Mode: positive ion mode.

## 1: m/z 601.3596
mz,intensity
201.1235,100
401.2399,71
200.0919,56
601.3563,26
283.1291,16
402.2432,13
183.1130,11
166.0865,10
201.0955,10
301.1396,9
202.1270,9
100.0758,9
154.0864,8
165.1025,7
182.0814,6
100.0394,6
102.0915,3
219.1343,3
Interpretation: Likely deferrioxamine E, O=C1CCC(O)=NCCCCCN(O)C(=O)CCC(O)=NCCCCCN(O)C(=O)CCC(O)=NCCCCCN1O (C27H48N6O9, [M+H]+). It comes off at 3.1 min.
Structure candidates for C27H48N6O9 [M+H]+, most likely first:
- deferrioxamine E, O=C1CCC(O)=NCCCCCN(O)C(=O)CCC(O)=NCCCCCN(O)C(=O)CCC(O)=NCCCCCN1O (0.74)
- none of these (0.26)
Peak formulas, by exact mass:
- 100.0394 C4H6NO2+
- 100.0758 C5H10NO+
- 154.0864 C8H12NO2+
- 165.1025 C9H13N2O+
- 166.0865 C9H12NO2+
- 182.0814 C9H12NO3+
- 183.1130 C9H15N2O2+
- 200.0919 C9H14NO4+
- 201.1235 C9H17N2O3+
- 401.2399 C18H33N4O6+
- 601.3563 precursor

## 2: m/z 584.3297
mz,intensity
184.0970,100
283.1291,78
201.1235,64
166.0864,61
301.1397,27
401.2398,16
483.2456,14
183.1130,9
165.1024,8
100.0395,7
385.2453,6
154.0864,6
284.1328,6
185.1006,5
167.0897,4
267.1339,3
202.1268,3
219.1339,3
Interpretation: C27H46N5O9+; most likely C27H45N5O9 as [M+H]+. No structure assigned. It comes off at 3.1 min.
Peak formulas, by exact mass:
- 100.0395 C4H6NO2+
- 154.0864 C8H12NO2+
- 165.1024 C9H13N2O+
- 166.0864 C9H12NO2+
- 183.1130 C9H15N2O2+
- 184.0970 C9H14NO3+
- 201.1235 C9H17N2O3+
- 283.1291 C13H19N2O5+
- 301.1397 C13H21N2O6+
- 401.2398 C18H33N4O6+
- 483.2456 C22H35N4O8+

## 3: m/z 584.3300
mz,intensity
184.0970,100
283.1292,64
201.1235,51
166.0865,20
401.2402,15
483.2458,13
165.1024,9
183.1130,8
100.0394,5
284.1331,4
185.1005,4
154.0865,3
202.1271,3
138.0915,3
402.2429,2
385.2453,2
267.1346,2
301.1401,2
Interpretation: C27H46N5O9+; most likely C27H45N5O9 as [M+H]+. No structure assigned. It comes off at 3.2 min.
Peak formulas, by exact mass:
- 100.0394 C4H6NO2+
- 165.1024 C9H13N2O+
- 166.0865 C9H12NO2+
- 183.1130 C9H15N2O2+
- 184.0970 C9H14NO3+
- 201.1235 C9H17N2O3+
- 283.1292 C13H19N2O5+
- 401.2402 C18H33N4O6+
- 483.2458 C22H35N4O8+

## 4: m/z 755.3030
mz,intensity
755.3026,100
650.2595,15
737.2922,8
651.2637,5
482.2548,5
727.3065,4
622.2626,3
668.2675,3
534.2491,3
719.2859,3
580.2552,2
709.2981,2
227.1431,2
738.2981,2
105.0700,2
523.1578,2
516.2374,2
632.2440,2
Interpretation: Precursor loses H2O to 737.2922, CO to 727.3065, CH2O2 to 709.2981. Tentative formulas, best first: C38H47N2O14+ 0.51. If right, neutral C38H46N2O14, [M+H]+. Assuming C38H47N2O14+: fragment formulas: 737.2922 C38H45N2O13+, 727.3065 C37H47N2O13+, 709.2981 C37H45N2O12+, 668.2675 C35H42NO12+, 650.2595 C35H40NO11+, 622.2626 C34H40NO10+, 580.2552 C32H38NO9+, 534.2491 C31H36NO7+, 516.2374 C31H34NO6+, 482.2548 C28H36NO6+, 227.1431 C16H19O+, 105.0700 C8H9+. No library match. It comes off at 3.9 min.

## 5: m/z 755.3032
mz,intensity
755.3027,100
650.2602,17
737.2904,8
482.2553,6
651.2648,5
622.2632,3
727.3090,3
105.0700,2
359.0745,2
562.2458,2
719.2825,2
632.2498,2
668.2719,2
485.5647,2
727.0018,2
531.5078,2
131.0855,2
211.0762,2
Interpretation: Precursor loses H2O to 737.2904, CO to 727.3090, 2 H2O to 719.2825. Small ions: 131.0855 C10H11+, 105.0700 C8H9+. Tentative formulas, best first: C38H47N2O14+ 0.23. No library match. It comes off at 4.2 min.

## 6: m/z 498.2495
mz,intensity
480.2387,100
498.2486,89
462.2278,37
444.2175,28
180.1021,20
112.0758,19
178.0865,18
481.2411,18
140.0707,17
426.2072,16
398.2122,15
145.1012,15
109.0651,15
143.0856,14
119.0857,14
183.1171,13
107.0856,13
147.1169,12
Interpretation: Ion formula probably C28H36NO7+. It comes off at 4.2 min.
Peak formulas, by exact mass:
- 107.0856 C8H11+
- 109.0651 C7H9O+
- 112.0758 C6H10NO+
- 119.0857 C9H11+
- 140.0707 C7H10NO2+
- 143.0856 C11H11+
- 145.1012 C11H13+
- 147.1169 C11H15+
- 178.0865 C10H12NO2+
- 180.1021 C10H14NO2+
- 183.1171 C14H15+
- 398.2122 C27H28NO2+
- 426.2072 C28H28NO3+
- 444.2175 C28H30NO4+
- 462.2278 C28H32NO5+
- 480.2387 C28H34NO6+
- 498.2486 precursor

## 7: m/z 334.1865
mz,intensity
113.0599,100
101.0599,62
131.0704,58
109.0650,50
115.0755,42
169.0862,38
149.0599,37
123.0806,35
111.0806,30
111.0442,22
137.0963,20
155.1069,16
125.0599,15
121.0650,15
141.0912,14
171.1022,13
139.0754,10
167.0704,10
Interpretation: C15H28NO7+; most likely C15H24O7 as [M+NH4]+. No structure assigned. It comes off at 4.4 min.
Peak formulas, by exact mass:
- 101.0599 C5H9O2+
- 109.0650 C7H9O+
- 111.0442 C6H7O2+
- 111.0806 C7H11O+
- 113.0599 C6H9O2+
- 115.0755 C6H11O2+
- 121.0650 C8H9O+
- 123.0806 C8H11O+
- 125.0599 C7H9O2+
- 131.0704 C6H11O3+
- 137.0963 C9H13O+
- 139.0754 C8H11O2+
- 141.0912 C8H13O2+
- 149.0599 C9H9O2+
- 155.1069 C9H15O2+
- 167.0704 C9H11O3+
- 169.0862 C9H13O3+
- 171.1022 C9H15O3+

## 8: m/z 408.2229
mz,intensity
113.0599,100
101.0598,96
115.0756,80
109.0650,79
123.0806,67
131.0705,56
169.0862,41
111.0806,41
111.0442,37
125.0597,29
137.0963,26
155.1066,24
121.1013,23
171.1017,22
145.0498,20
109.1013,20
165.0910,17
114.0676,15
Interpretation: C18H34NO9+; most likely C18H30O9 as [M+NH4]+. No structure assigned. It comes off at 4.7 min.
Peak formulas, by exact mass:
- 101.0598 C5H9O2+
- 109.0650 C7H9O+
- 109.1013 C8H13+
- 111.0442 C6H7O2+
- 111.0806 C7H11O+
- 113.0599 C6H9O2+
- 115.0756 C6H11O2+
- 121.1013 C9H13+
- 123.0806 C8H11O+
- 125.0597 C7H9O2+
- 131.0705 C6H11O3+
- 137.0963 C9H13O+
- 145.0498 C6H9O4+
- 155.1066 C9H15O2+
- 165.0910 C10H13O2+
- 169.0862 C9H13O3+
- 171.1017 C9H15O3+

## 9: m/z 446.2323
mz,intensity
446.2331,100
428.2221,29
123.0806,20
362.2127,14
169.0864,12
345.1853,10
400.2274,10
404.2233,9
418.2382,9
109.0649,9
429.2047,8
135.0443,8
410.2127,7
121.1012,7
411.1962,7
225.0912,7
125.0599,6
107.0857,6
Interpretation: Ion formula probably C28H32NO4+. It comes off at 4.7 min.
Peak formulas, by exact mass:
- 107.0857 C8H11+
- 109.0649 C7H9O+
- 121.1012 C9H13+
- 123.0806 C8H11O+
- 125.0599 C7H9O2+
- 135.0443 C8H7O2+
- 169.0864 C9H13O3+
- 225.0912 C15H13O2+
- 345.1853 C24H25O2+
- 362.2127 C24H28NO2+
- 400.2274 C27H30NO2+
- 404.2233 C26H30NO3+
- 410.2127 C28H28NO2+
- 411.1962 C28H27O3+
- 418.2382 C27H32NO3+
- 428.2221 C28H30NO3+
- 429.2047 C28H29O4+
- 446.2331 precursor

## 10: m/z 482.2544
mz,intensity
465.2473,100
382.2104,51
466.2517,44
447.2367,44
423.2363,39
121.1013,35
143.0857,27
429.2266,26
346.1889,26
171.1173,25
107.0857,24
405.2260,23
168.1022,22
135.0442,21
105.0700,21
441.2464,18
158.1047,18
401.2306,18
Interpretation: Ion formula probably C28H36NO6+. This scan alone may not settle the call. It comes off at 4.8 min.

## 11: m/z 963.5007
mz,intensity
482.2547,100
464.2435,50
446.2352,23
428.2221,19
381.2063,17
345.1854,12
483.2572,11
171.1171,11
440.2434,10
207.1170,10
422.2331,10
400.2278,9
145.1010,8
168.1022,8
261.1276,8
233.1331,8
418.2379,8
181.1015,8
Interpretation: The ion at 482.2547 would be the monomer if this is a proton-bound dimer. Small ions: 171.1171 C13H15+, 145.1010 C11H13+. No confident formula. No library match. It comes off at 4.9 min.

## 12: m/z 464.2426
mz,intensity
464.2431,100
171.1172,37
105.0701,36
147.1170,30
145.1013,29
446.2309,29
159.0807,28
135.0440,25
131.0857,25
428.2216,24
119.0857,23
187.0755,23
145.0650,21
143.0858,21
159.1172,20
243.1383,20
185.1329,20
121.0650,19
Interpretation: C28H34NO5+; most likely C28H33NO5 as [M+H]+. No structure assigned. It comes off at 4.9 min.
Structure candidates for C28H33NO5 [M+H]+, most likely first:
- CC1=CCC(=O)OC23C(=O)NC(Cc4ccccc4)C2C(C)C2(C)OC2C3C=CCC(C)C1=O (0.31)
- cytochalasin Z17, CC1=CCC(=O)OC23C(=O)NC(Cc4ccccc4)C2C(C)=C(C)C(O)C3C=CCC(C)C1=O (0.19)
- Cytochalasin Z24, CC1=CCC(=O)OC23C(=O)NC(Cc4ccc(O)cc4)C2C(C)C(C)=CC3C=CCC(C)C1=O (0.05)
- 10-Phenyl-[12]-cytochalasin Z16, C=C1C(C)C2C(Cc3ccccc3)NC(=O)C23OC(=O)CC=C(C)C(=O)C(C)CC=CC3C1O (0.03)
- none of these (0.42)
Peak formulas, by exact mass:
- 105.0701 C8H9+
- 119.0857 C9H11+
- 121.0650 C8H9O+
- 131.0857 C10H11+
- 135.0440 C8H7O2+
- 143.0858 C11H11+
- 145.0650 C10H9O+
- 145.1013 C11H13+
- 147.1170 C11H15+
- 159.0807 C11H11O+
- 159.1172 C12H15+
- 171.1172 C13H15+
- 185.1329 C14H17+
- 187.0755 C12H11O2+
- 243.1383 C16H19O2+
- 428.2216 C28H30NO3+
- 446.2309 C28H32NO4+
- 464.2431 precursor

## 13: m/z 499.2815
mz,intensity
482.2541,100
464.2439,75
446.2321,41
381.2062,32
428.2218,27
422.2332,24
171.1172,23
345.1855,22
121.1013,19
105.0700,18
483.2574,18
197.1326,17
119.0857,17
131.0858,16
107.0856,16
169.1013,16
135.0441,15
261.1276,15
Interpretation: Precursor loses NH3 to 482.2541, H2O + NH3 to 464.2439. Small ions: 171.1172 C13H15+, 169.1013 C13H13+, 131.0858 C10H11+, 121.1013 C9H13+, 119.0857 C9H11+, 107.0856 C8H11+, 105.0700 C8H9+. Tentative formulas, best first: C28H39N2O6+ 0.49. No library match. It comes off at 5.0 min.

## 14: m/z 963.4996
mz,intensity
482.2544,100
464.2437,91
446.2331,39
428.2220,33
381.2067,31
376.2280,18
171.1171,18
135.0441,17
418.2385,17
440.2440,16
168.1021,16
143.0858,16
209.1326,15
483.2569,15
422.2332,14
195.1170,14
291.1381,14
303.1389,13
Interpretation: The ion at 482.2544 would be the monomer if this is a proton-bound dimer. Small ions: 171.1171 C13H15+, 143.0858 C11H11+. No confident formula. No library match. It comes off at 5.0 min.

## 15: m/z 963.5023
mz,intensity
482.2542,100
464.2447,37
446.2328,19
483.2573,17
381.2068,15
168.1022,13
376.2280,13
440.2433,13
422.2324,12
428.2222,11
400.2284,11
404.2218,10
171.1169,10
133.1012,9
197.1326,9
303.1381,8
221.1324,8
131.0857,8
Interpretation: The ion at 482.2542 would be the monomer if this is a proton-bound dimer. Small ions: 171.1169 C13H15+, 133.1012 C10H13+, 131.0857 C10H11+. No confident formula. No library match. It comes off at 5.1 min.

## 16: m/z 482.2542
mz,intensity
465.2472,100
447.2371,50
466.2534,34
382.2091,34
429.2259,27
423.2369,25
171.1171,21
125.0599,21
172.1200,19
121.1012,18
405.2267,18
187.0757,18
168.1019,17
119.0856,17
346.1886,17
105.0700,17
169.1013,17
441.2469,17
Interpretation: Ion formula probably C28H36NO6+. This scan alone may not settle the call. It comes off at 5.1 min.

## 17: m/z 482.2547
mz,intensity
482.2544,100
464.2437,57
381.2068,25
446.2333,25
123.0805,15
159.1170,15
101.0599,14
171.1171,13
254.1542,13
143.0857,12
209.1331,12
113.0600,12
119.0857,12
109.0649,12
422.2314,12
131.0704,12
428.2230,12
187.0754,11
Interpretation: Ion formula probably C28H36NO6+. It comes off at 5.4 min.
Peak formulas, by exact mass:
- 101.0599 C5H9O2+
- 109.0649 C7H9O+
- 113.0600 C6H9O2+
- 119.0857 C9H11+
- 123.0805 C8H11O+
- 131.0704 C6H11O3+
- 143.0857 C11H11+
- 159.1170 C12H15+
- 171.1171 C13H15+
- 187.0754 C12H11O2+
- 209.1331 C16H17+
- 254.1542 C17H20NO+
- 381.2068 C24H29O4+
- 422.2314 C26H32NO4+
- 428.2230 C28H30NO3+
- 446.2333 C28H32NO4+
- 464.2437 C28H34NO5+
- 482.2544 precursor

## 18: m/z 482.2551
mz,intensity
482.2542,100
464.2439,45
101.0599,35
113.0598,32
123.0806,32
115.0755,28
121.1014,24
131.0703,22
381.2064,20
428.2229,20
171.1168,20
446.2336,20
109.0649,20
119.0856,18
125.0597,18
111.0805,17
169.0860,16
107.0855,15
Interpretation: Ion formula probably C28H36NO6+. This scan alone may not settle the call. It comes off at 5.5 min.
Peak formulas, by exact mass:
- 101.0599 C5H9O2+
- 107.0855 C8H11+
- 109.0649 C7H9O+
- 111.0805 C7H11O+
- 113.0598 C6H9O2+
- 115.0755 C6H11O2+
- 119.0856 C9H11+
- 121.1014 C9H13+
- 123.0806 C8H11O+
- 125.0597 C7H9O2+
- 131.0703 C6H11O3+
- 169.0860 C9H13O3+
- 171.1168 C13H15+
- 381.2064 C24H29O4+
- 428.2229 C28H30NO3+
- 446.2336 C28H32NO4+
- 464.2439 C28H34NO5+
- 482.2542 precursor

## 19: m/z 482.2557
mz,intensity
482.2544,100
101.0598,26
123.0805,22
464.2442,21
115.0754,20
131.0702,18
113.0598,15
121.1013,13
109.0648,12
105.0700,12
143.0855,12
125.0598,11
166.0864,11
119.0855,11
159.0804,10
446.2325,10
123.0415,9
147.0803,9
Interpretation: Precursor loses H2O to 464.2442. Tentative formulas, best first: C28H36NO6+ 0.75. Assuming C28H36NO6+: peaks explained: 464.2442 C28H34NO5+, 446.2325 C28H32NO4+, 166.0864 C9H12NO2+, 159.0804 C11H11O+, 147.0803 C10H11O+, 143.0855 C11H11+, 131.0702 C6H11O3+, 125.0598 C7H9O2+, 123.0805 C8H11O+, 121.1013 C9H13+, 119.0855 C9H11+, 115.0754 C6H11O2+, 113.0598 C6H9O2+, 109.0648 C7H9O+, 105.0700 C8H9+, 101.0598 C5H9O2+. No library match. It comes off at 5.8 min.

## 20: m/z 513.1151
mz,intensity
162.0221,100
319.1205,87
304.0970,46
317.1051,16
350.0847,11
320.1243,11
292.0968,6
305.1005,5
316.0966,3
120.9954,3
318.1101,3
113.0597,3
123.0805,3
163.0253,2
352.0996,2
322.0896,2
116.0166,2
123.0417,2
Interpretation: Ion formula probably C25H25N2O6S2+. It comes off at 5.9 min.
Peak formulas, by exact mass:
- 162.0221 C5H8NO3S+
- 292.0968 C18H14NO3+
- 304.0970 C19H14NO3+
- 350.0847 C20H16NO3S+

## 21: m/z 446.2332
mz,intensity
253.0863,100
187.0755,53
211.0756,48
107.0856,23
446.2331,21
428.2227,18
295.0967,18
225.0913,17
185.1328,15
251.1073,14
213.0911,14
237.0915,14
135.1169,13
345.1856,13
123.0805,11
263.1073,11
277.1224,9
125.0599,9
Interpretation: Ion formula probably C28H32NO4+. It comes off at 6.3 min.
Peak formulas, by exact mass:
- 107.0856 C8H11+
- 123.0805 C8H11O+
- 125.0599 C7H9O2+
- 135.1169 C10H15+
- 185.1328 C14H17+
- 187.0755 C12H11O2+
- 211.0756 C14H11O2+
- 213.0911 C14H13O2+
- 225.0913 C15H13O2+
- 237.0915 C16H13O2+
- 251.1073 C17H15O2+
- 253.0863 C16H13O3+
- 263.1073 C18H15O2+
- 277.1224 C19H17O2+
- 295.0967 C18H15O4+
- 345.1856 C24H25O2+
- 428.2227 C28H30NO3+
- 446.2331 precursor

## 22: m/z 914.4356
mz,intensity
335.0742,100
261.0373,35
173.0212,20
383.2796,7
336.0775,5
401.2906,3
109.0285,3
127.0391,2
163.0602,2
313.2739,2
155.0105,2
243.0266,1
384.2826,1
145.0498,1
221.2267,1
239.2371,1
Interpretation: Ion formula probably C37H73NO22P+. It comes off at 6.7 min.
Structure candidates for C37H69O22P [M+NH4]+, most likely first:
- LPIM2(16:0/0:0), CCCCCCCCCCCCCCCC(=O)OCC(O)COP(=O)(O)OC1C(OC2OC(CO)C(O)C(O)C2O)C(O)C(O)C(O)C1OC1OC(CO)C(O)C(O)C1O (0.19)
- none of these (0.81)
Peak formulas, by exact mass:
- 173.0212 C3H10O6P+
- 261.0373 C6H14O9P+
- 335.0742 C9H20O11P+
- 383.2796 C22H39O5+

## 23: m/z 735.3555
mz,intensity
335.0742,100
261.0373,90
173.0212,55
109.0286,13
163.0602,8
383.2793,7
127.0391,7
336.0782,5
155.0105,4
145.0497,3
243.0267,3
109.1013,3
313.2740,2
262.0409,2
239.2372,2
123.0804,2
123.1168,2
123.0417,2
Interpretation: Tentatively LPIM1(16:0/0:0), CCCCCCCCCCCCCCCC(=O)OCC(O)COP(=O)(O)OC1C(O)C(O)C(O)C(O)C1OC1OC(CO)C(O)C(O)C1O or a related isomer (C31H59O17P, [M+H]+). It comes off at 6.8 min.
Structure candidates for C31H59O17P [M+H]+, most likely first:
- LPIM1(16:0/0:0), CCCCCCCCCCCCCCCC(=O)OCC(O)COP(=O)(O)OC1C(O)C(O)C(O)C(O)C1OC1OC(CO)C(O)C(O)C1O (0.52)
- none of these (0.48)
Peak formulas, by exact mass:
- 109.0286 C6H5O2+
- 127.0391 C6H7O3+
- 163.0602 C6H11O5+
- 173.0212 C3H10O6P+
- 261.0373 C6H14O9P+
- 335.0742 C9H20O11P+
- 383.2793 C22H39O5+

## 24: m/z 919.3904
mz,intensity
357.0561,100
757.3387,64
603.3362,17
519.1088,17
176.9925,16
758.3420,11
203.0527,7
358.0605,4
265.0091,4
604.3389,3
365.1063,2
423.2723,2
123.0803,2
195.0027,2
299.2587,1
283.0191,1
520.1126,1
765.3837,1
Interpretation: Ion formula probably C37H69NaO22P+. Likely class: Glycerophospholipids. It comes off at 6.8 min.
Structure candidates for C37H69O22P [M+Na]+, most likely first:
- LPIM2(16:0/0:0), CCCCCCCCCCCCCCCC(=O)OCC(O)COP(=O)(O)OC1C(OC2OC(CO)C(O)C(O)C2O)C(O)C(O)C(O)C1OC1OC(CO)C(O)C(O)C1O (0.25)
- none of these (0.75)
Peak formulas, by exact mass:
- 176.9925 C3H7NaO5P+
- 203.0527 C6H12NaO6+
- 757.3387 C31H59NaO17P+

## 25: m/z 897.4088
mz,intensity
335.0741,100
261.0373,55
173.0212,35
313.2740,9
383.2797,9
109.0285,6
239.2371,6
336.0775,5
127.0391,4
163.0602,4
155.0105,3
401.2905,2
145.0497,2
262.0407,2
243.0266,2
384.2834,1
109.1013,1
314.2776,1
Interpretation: Ion formula probably C37H70O22P+. It comes off at 6.8 min.
Structure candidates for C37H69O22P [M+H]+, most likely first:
- LPIM2(16:0/0:0), CCCCCCCCCCCCCCCC(=O)OCC(O)COP(=O)(O)OC1C(OC2OC(CO)C(O)C(O)C2O)C(O)C(O)C(O)C1OC1OC(CO)C(O)C(O)C1O (0.37)
- none of these (0.63)
Peak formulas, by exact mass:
- 109.0285 C6H5O2+
- 127.0391 C6H7O3+
- 163.0602 C6H11O5+
- 173.0212 C3H10O6P+
- 239.2371 C16H31O+
- 261.0373 C6H14O9P+
- 313.2740 C19H37O3+
- 335.0741 C9H20O11P+
- 383.2797 C22H39O5+

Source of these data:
Species: Streptomyces sp.
MS platform: Q Exactive
Preparation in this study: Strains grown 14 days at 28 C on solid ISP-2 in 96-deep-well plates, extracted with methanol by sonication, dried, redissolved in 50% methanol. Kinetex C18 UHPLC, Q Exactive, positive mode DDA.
This injection: material: culture extract; time: 14 days; method: C18 reversed phase, positive mode DDA, Q Exactive; extract: methanol; medium: ISP-2 agar
Dataset: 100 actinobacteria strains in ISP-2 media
